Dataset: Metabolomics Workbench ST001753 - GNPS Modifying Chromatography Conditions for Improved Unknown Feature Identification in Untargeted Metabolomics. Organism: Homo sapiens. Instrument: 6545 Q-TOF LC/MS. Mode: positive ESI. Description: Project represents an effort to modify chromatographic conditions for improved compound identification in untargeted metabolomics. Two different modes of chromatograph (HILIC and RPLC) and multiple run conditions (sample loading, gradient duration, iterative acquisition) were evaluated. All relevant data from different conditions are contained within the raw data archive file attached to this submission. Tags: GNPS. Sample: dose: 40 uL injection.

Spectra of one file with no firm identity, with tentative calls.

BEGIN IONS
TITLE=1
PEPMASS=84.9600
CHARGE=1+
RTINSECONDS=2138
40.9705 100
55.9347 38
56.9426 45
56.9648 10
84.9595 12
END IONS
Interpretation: Reads as inorganic or metal-containing ion.

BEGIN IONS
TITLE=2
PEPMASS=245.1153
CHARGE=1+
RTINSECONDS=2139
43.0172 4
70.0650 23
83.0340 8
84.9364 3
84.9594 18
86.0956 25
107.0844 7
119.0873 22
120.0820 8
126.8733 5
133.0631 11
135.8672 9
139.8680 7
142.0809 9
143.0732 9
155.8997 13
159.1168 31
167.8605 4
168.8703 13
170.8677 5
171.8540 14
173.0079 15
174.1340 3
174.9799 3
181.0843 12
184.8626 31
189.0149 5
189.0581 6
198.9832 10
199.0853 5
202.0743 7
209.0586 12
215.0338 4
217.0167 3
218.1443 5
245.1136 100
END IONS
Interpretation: Small ions: 159.1168 C12H15+, 86.0956 C5H12N+, 70.0650 C4H8N+, 43.0172 C2H3O+. Commonly read as 86.0956 (leucine or isoleucine immonium), 70.0650 (proline immonium), though other structures fit.

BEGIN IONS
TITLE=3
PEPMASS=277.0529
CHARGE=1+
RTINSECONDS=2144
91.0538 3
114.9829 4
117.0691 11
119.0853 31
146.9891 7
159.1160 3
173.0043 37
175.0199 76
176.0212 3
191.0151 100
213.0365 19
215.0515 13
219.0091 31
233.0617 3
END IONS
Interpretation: Losses from the precursor: CH2O2 + H2O to 213.0365. Small ions: 119.0853 C9H11+, 117.0691 C9H9+.

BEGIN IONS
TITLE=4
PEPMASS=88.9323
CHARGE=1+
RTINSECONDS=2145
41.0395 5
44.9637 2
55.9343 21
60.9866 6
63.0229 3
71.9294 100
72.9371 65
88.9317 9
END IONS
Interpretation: Reads as inorganic or metal-containing ion.

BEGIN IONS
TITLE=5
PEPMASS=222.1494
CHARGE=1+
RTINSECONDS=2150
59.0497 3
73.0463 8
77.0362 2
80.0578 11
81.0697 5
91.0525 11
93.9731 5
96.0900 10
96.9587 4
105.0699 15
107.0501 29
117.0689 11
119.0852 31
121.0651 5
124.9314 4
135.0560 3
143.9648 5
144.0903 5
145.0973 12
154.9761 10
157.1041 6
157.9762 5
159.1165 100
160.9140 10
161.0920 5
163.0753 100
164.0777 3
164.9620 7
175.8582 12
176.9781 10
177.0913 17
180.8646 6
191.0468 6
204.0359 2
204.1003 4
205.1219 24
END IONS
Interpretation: Best ion formula, uncertain: C13H20NO2+. The call may need more than this one scan.
Peak assignments: m/z 81.0697 C6H9+ loss of C7H11NO2 | m/z 105.0699 C8H9+ loss of C5H11NO2 | m/z 117.0689 C9H9+ loss of C4H11NO2 | m/z 119.0852 C9H11+ loss of C4H9NO2 | m/z 121.0651 C8H9O+ loss of C5H11NO | m/z 159.1165 C12H15+ loss of CH5NO2 | m/z 163.0753 C10H11O2+ loss of C3H9N | m/z 177.0913 C11H13O2+ loss of C2H7N | m/z 205.1219 C13H17O2+ loss of NH3

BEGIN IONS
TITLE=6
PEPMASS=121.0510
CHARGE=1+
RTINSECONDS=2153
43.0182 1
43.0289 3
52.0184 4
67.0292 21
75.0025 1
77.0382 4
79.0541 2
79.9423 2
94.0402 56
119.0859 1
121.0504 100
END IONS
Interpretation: [M+H]+ of C5H4N4; best candidate, uncertain: Purine, c1ncc2nc[nH]c2n1. The call may need more than this one scan.
Peak assignments: m/z 52.0184 C3H2N+ loss of C2H3N3 | m/z 67.0292 C3H3N2+ loss of C2H2N2 | m/z 94.0402 C4H4N3+ loss of HCN | m/z 121.0504 precursor
Structure candidates for C5H4N4 [M+H]+, most likely first: Purine, c1ncc2nc[nH]c2n1: 0.59 | something else: 0.41

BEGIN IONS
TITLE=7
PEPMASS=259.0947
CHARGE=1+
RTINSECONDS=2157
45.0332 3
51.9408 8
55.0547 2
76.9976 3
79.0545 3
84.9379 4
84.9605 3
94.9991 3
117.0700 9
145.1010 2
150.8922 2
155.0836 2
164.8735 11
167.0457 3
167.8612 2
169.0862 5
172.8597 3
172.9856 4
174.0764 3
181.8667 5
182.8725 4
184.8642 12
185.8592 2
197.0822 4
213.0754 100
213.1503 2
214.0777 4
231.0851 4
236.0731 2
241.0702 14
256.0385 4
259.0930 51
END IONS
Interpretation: Best ion formula, uncertain: C13H16NaO4+. Another ion of the same compound would help confirm this. Some main peaks are unassigned, so the spectrum may be mixed.

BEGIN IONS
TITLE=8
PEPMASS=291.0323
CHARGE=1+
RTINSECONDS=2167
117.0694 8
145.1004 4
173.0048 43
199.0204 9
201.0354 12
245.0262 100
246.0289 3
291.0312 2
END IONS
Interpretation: Tentative formulas, best first: C14H11O5S+ (74% of fragment height). The first would be C14H10O5S as [M+H]+. Under C14H11O5S+: assigned ions: 245.0262 C13H9O3S+, 199.0204 C12H7OS+. Losses from the precursor: CH2O2 to 245.0262.

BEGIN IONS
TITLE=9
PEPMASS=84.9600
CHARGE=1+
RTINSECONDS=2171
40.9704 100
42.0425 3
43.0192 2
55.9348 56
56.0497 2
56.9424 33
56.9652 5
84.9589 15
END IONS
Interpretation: Reads as inorganic or metal-containing ion.

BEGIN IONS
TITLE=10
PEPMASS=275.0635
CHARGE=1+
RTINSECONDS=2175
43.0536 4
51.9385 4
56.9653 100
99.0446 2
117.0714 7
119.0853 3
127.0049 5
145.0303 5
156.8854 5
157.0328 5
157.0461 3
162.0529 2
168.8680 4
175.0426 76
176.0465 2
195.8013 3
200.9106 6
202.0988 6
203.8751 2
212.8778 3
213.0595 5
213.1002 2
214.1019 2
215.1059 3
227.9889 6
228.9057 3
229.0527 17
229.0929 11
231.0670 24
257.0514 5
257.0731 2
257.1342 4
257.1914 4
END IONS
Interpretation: Likely calcium adduct ion: CaC13H16N2Cl+.

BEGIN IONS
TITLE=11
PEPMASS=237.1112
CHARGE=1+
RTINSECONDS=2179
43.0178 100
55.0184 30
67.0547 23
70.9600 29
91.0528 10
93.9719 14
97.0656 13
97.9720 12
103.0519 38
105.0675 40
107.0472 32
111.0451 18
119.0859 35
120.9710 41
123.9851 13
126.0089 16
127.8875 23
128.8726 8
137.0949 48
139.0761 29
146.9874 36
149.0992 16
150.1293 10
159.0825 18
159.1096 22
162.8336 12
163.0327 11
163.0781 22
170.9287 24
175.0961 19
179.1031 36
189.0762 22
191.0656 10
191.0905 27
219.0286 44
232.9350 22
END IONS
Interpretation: Losses from the precursor: C5H8O4 to 105.0675. Small ions: 119.0859 C9H11+, 67.0547 C5H7+, 55.0184 C3H3O+, 43.0178 C2H3O+.

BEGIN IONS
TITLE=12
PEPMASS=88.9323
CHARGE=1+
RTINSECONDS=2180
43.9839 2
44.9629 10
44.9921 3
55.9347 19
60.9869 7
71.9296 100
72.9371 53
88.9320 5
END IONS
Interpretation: Reads as inorganic or metal-containing ion.

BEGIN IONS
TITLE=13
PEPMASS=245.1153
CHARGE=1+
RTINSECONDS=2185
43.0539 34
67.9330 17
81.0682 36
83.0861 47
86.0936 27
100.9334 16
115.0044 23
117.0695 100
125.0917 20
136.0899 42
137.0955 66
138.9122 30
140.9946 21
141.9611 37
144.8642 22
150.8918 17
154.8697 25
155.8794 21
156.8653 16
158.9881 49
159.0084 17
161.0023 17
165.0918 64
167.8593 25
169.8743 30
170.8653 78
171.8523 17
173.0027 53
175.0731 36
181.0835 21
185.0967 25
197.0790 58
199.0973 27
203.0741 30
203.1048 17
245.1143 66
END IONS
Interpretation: Best ion formula, uncertain: C13H18NaO3+. Some main peaks are unassigned, so the spectrum may be mixed.

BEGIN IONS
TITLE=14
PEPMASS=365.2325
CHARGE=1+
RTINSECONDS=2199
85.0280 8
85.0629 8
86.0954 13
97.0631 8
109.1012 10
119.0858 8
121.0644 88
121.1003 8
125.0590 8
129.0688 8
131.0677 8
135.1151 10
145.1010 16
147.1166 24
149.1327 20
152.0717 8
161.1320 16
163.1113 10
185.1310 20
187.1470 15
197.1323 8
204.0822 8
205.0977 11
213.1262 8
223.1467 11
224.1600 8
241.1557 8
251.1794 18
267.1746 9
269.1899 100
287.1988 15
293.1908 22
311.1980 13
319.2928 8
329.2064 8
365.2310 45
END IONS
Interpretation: Small ions: 161.1320 C12H17+, 149.1327 C11H17+, 147.1166 C11H15+, 145.1010 C11H13+, 121.1003 C9H13+, 119.0858 C9H11+, 109.1012 C8H13+, 85.0280 C4H5O2+.

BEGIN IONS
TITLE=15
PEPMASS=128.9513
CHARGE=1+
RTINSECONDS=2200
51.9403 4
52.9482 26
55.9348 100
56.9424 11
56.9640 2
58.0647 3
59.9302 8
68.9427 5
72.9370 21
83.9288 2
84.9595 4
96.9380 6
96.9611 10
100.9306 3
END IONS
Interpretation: Reads as inorganic or metal-containing ion.

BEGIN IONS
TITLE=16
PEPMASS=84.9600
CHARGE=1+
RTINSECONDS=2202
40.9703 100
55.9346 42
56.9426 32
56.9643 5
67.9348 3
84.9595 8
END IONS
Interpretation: Reads as inorganic or metal-containing ion.
